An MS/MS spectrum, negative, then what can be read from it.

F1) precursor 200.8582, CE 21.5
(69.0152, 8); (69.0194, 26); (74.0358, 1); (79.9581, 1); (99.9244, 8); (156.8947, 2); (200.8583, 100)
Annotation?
Likely inorganic or metal-containing ion. This scan alone may not settle the call. tR 9.6 min.

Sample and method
Organism: Solanum lycopersicum
Acquired on: Thermo Q Exactive Plus Orbitrap
Sample: strain: Moneymaker; material: roots; treatment: hypoxia (48 h waterlogging); extract: isopropanol/chloroform/methanol lipid extraction; method: C30 reversed phase, negative mode; chromatography: Reversed phase; Thermo Accucore C30 (150 x 2.1mm,2.6um)
Data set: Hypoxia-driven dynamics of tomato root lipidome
